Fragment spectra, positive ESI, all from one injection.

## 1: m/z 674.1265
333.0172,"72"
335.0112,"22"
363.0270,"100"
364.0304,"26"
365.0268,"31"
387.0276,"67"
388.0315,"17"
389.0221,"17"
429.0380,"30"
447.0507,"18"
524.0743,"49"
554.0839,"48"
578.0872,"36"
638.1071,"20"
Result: Neutral losses: 2 H2O to 638.1071. It comes off at 263 s.

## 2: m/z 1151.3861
192.0662,"100" [C10H10NO3+]
193.0724,"36"
325.0938,"15"
326.1034,"16"
383.1259,"53"
384.1310,"29"
385.1389,"31"
517.1586,"19"
574.1829,"24"
576.1985,"36"
578.2084,"18"
765.2397,"16"
767.2541,"28"
769.2700,"21"
Result: Ion formula probably C60H59N6O18+. Another ion of the same compound would help confirm this. It comes off at 311 s.

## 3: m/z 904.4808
184.0730,"13" [C7H10N3O3+]
284.0002,"3"
289.9886,"3"
303.9888,"6"
305.9822,"100"
306.9804,"20"
307.9830,"5"
324.9965,"8"
337.2754,"4"
599.5067,"5"
601.5161,"4"
603.5323,"19"
604.5350,"8"
904.4753,"48" [C39H70N9O13S+ (precursor)]
Result: Ion formula probably C39H70N9O13S+. This spectrum alone may not be enough to confirm it. It comes off at 599 s.

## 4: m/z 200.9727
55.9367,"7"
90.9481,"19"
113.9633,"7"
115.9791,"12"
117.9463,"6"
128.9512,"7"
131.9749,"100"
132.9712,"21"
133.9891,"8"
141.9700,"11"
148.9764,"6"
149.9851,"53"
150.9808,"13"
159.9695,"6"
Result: Reads as inorganic or metal-containing ion. It comes off at 811 s.

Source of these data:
Source given for the study: food metagenome
Instrument: maXis
Method: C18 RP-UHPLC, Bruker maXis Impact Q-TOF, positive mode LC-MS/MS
Material: food and beverage
Extract: ethanol
Title: Global Foodomics dataset 3500
Keywords: food
